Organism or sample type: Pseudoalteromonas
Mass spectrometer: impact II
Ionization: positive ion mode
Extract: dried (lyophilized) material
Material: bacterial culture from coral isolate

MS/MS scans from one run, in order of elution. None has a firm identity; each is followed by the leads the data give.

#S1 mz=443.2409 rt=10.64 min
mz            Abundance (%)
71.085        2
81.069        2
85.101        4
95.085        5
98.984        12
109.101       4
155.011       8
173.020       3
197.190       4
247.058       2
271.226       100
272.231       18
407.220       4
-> Probably LPG 13:0, C19H39O9P, as [M+H]+.
Peaks:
  407.220 C19H36O7P+ (loss of 2 H2O)
  271.226 C16H31O3+
  197.190 C13H25O+
  155.011 C3H8O5P+
  98.984 H4O4P+
  95.085 C7H11+

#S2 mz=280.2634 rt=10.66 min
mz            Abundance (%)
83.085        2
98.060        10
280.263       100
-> Ion formula C18H34NO+; adduct and structure open. This scan alone may not settle the call.
Peaks:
  280.263 C18H34NO+ precursor
  98.060 C5H8NO+
  83.085 C6H11+
Candidates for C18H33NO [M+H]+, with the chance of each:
  CCCCCCC=CCCCCCCCC1=NCCO1 (in silico) 0.13
  something else 0.87

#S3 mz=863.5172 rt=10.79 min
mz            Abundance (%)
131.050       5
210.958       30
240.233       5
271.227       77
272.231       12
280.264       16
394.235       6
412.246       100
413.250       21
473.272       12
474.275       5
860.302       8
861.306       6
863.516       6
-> Tentative composition C39H72N7O14+. The selected precursor is its M+1 isotope peak.

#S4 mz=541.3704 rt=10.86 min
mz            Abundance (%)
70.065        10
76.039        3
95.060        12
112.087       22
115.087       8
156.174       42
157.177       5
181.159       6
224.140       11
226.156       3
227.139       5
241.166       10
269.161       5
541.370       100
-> Tentative composition C26H49N6O6+.
Peaks:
  541.370 C26H49N6O6+ precursor
  269.161 C12H21N4O3+
  241.166 C11H21N4O2+
  227.139 C11H19N2O3+
  226.156 C11H20N3O2+
  224.140 C13H20O3+•
  181.159 C12H21O+
  156.174 C10H22N+
  115.087 C5H11N2O+
  112.087 C5H10N3+
  95.060 C5H7N2+
  76.039 C2H6NO2+
  70.065 C4H8N+

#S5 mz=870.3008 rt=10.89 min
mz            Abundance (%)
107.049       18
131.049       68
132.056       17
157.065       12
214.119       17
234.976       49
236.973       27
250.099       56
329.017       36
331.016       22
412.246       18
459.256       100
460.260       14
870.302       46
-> [M+H]+ of C40H52BrN7O10; a weak lead is Bromoalterochromide B', CC(C)CC1NC(=O)C(CC(N)=O)NC(=O)C(CC(N)=O)NC(=O)C(C(C)C)NC(=O)C(NC(=O)C=CC=CC=CC=CC=Cc2ccc(O)c(Br)c2)C(C)OC1=O or something close to it.
Peaks:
  870.302 C40H53BrN7O10+ precursor
  329.017 C17H14BrO2+
  250.099 C17H14O2+•
  234.976 C11H8BrO+
  214.119 C9H16N3O3+
  157.065 C11H9O+
  132.056 C7H6N3+
  131.049 C9H7O+
  107.049 C7H7O+

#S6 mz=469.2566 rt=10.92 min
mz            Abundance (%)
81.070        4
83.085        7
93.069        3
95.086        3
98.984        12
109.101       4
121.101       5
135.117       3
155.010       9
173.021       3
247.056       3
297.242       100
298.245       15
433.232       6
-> Ion C21H42O9P+, likely [M+H]+ of C21H41O9P; structure open.
Peaks:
  297.242 C18H33O3+
  155.010 C3H8O5P+
  121.101 C9H13+
  98.984 H4O4P+
  83.085 C6H11+

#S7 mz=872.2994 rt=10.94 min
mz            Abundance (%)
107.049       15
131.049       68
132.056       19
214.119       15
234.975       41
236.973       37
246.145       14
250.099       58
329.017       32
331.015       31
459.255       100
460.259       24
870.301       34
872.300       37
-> Fragments with one fitting formula: 132.056 C7H6N3+, 107.049 C7H7O+.

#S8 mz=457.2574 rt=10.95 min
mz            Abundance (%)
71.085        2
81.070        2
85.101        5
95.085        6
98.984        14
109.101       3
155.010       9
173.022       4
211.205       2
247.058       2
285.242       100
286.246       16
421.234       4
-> Tentatively the lipid LPG 14:0 (C20H41O9P, [M+H]+).
Peaks:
  421.234 C20H38O7P+ (loss of 2 H2O)
  285.242 C17H33O3+
  155.010 C3H8O5P+
  98.984 H4O4P+
  95.085 C7H11+
  85.101 C6H13+

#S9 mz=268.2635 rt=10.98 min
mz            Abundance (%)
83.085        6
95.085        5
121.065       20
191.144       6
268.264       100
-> Tentative composition C17H34NO+.

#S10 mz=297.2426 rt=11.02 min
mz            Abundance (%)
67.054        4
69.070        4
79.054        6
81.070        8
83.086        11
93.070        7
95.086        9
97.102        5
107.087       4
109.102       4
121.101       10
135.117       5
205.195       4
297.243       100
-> Ion formula C18H33O3+; adduct and structure open. This scan alone may not settle the call.
Peaks:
  297.243 C18H33O3+ precursor
  205.195 C15H25+ (loss of C3H8O3)
  135.117 C10H15+
  121.101 C9H13+
  109.102 C8H13+
  95.086 C7H11+
  93.070 C7H9+
  83.086 C6H11+
  81.070 C6H9+
  79.054 C6H7+
  69.070 C5H9+
  67.054 C5H7+

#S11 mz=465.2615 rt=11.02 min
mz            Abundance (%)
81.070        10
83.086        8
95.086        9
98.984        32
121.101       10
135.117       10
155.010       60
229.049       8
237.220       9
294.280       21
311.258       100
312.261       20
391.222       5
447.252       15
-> Tentative composition C22H42O8P+. This scan alone may not settle the call.
Peaks:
  447.252 C22H40O7P+ (loss of H2O)
  311.258 C19H35O3+
  237.220 C16H29O+
  155.010 C3H8O5P+
  135.117 C10H15+
  121.101 C9H13+
  98.984 H4O4P+
  95.086 C7H11+
  83.086 C6H11+
  81.070 C6H9+

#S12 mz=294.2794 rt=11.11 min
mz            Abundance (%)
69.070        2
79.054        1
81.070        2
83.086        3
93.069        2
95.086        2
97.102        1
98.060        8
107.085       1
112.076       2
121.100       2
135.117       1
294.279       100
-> Ion C19H36NO+, likely [M+H]+ of C19H35NO; structure open.
Peaks:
  294.279 C19H36NO+ precursor
  135.117 C10H15+
  121.100 C9H13+
  112.076 C6H10NO+
  107.085 C8H11+
  98.060 C5H8NO+
  97.102 C7H13+
  95.086 C7H11+
  93.069 C7H9+
  83.086 C6H11+
  81.070 C6H9+
  79.054 C6H7+
  69.070 C5H9+
Candidates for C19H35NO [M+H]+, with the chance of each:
  CCCCCCC=CCCCCCCCCC1=NCCO1 (in silico) 0.19
  something else 0.81

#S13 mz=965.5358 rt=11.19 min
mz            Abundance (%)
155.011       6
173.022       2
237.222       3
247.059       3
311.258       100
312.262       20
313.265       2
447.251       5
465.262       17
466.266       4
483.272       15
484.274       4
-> Tentative composition C44H87O18P2+.
Peaks:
  447.251 C22H40O7P+
  311.258 C19H35O3+
  155.011 C3H8O5P+

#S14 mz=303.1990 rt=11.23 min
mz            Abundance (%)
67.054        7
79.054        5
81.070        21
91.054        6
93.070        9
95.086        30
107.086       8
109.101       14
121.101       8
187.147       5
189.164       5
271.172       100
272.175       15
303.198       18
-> Ranked ion formulas (unconfirmed): C16H31O3S+ (score 0.76, explains 90%). Assuming C16H31O3S+: main product ions: 271.172 C15H27O2S+, 189.164 C14H21+, 187.147 C14H19+, 121.101 C9H13+, 109.101 C8H13+, 107.086 C8H11+, 95.086 C7H11+, 93.070 C7H9+, 91.054 C7H7+, 81.070 C6H9+, 79.054 C6H7+, 67.054 C5H7+. Precursor loses CH4O to 271.172.

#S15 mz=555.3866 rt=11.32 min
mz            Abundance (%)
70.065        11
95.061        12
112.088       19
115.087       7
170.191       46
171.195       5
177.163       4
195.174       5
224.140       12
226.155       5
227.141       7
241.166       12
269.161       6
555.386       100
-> Fragments with one fitting formula: 170.191 C11H24N+, 115.087 C5H11N2O+, 95.061 C5H7N2+, 70.065 C4H8N+.

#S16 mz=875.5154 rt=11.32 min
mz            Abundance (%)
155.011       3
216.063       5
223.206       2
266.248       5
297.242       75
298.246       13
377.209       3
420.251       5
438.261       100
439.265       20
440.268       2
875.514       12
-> Tentative composition C40H81N2O14P2+.
Peaks:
  875.514 C40H81N2O14P2+ precursor
  438.261 C20H41NO7P+
  420.251 C20H39NO6P+
  297.242 C18H33O3+
  266.248 C17H32NO+
  216.063 C5H15NO6P+

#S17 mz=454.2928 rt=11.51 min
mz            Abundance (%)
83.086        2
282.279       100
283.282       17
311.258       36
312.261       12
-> Probably LPE 16:0, C21H44NO7P, as [M+H]+. This scan alone may not settle the call.
Peaks:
  311.258 C19H35O3+
  282.279 C18H36NO+

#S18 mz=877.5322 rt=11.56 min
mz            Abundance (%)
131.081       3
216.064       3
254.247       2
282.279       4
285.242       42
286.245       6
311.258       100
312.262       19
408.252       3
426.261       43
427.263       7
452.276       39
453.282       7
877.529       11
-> Tentative composition C40H74N7O14+. The selected precursor is its M+1 isotope peak.

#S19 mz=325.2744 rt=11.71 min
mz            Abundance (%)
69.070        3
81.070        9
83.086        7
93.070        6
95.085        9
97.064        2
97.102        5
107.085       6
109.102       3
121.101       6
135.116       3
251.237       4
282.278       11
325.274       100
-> Ion formula C20H37O3+; adduct and structure open.
Peaks:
  325.274 C20H37O3+ precursor
  251.237 C17H31O+ (loss of C3H6O2)
  135.116 C10H15+
  121.101 C9H13+
  109.102 C8H13+
  107.085 C8H11+
  97.102 C7H13+
  97.064 C6H9O+
  95.085 C7H11+
  93.070 C7H9+
  83.086 C6H11+
  81.070 C6H9+
  69.070 C5H9+

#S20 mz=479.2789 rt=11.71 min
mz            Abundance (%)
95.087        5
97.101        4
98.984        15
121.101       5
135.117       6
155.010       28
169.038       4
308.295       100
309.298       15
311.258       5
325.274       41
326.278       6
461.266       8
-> Tentative composition C23H44O8P+. This scan alone may not settle the call. Much of the strong signal is not assigned to this ion.

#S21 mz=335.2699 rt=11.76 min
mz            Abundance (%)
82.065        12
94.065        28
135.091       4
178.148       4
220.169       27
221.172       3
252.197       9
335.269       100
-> Tentative composition C20H35N2O2+.
Peaks:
  335.269 C20H35N2O2+ precursor
  220.169 C14H22NO+
  135.091 C8H11N2+
  94.065 C6H8N+
  82.065 C5H8N+

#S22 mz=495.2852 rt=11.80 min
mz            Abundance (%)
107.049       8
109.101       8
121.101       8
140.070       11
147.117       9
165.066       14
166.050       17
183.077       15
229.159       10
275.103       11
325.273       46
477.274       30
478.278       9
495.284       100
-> Ion formula C29H39N2O5+; adduct and structure open.
Peaks:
  495.284 C29H39N2O5+ precursor
  477.274 C29H37N2O4+ (loss of H2O)
  275.103 C14H15N2O4+
  229.159 C16H21O+
  183.077 C8H11N2O3+
  166.050 C8H8NO3+
  165.066 C8H9N2O2+
  147.117 C11H15+
  140.070 C7H10NO2+
  121.101 C9H13+
  109.101 C8H13+
  107.049 C7H7O+

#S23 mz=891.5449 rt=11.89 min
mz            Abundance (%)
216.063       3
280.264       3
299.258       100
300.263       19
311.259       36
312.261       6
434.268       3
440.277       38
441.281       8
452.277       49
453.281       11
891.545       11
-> Tentative composition C41H76N7O14+. The selected precursor is its M+1 isotope peak.

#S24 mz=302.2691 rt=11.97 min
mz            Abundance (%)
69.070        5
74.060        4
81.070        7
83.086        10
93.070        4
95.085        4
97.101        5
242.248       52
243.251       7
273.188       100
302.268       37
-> Precursor loses C2H4O2 to 242.248. Fragments with one fitting formula: 97.101 C7H13+, 81.070 C6H9+, 69.070 C5H9+.

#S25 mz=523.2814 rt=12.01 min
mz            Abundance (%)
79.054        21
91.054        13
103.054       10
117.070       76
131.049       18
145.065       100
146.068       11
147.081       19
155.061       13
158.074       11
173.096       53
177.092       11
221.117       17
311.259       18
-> Tentative composition C30H39N2O6+.
Peaks:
  221.117 C13H17O3+
  177.092 C11H13O2+
  173.096 C12H13O+
  155.061 C10H7N2+
  147.081 C10H11O+
  145.065 C10H9O+
  131.049 C9H7O+
  117.070 C9H9+
  103.054 C8H7+
  91.054 C7H7+
  79.054 C6H7+

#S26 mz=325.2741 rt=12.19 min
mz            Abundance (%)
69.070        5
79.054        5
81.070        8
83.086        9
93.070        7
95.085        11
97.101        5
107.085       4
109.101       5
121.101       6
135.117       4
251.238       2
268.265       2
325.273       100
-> Ion C20H37O3+, likely [M+H-H2O]+ of C20H38O4; structure open.
Peaks:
  325.273 C20H37O3+ precursor
  135.117 C10H15+
  121.101 C9H13+
  109.101 C8H13+
  107.085 C8H11+
  97.101 C7H13+
  95.085 C7H11+
  93.070 C7H9+
  83.086 C6H11+
  81.070 C6H9+
  79.054 C6H7+
  69.070 C5H9+

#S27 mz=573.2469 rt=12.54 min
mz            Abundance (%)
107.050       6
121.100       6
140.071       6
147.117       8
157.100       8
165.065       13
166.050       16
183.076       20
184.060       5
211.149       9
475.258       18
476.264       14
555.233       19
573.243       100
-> Fragments with one fitting formula: 147.117 C11H15+, 140.071 C7H10NO2+, 107.050 C7H7O+.

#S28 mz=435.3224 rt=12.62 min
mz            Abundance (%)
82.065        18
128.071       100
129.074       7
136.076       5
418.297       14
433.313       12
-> Ranked ion formulas (unconfirmed): C25H43N2O4+ (score 0.61, explains 62%). Assuming C25H43N2O4+: assigned ions: 136.076 C8H10NO+, 128.071 C6H10NO2+, 82.065 C5H8N+.

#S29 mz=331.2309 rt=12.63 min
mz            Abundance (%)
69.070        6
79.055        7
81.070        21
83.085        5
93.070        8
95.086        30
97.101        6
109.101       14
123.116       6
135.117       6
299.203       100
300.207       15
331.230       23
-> Ranked ion formulas (unconfirmed): C18H35O3S+ (score 0.18, explains 86%). Fragments with one fitting formula: 109.101 C8H13+, 97.101 C7H13+, 95.086 C7H11+, 93.070 C7H9+, 83.085 C6H11+, 81.070 C6H9+, 79.055 C6H7+, 69.070 C5H9+.
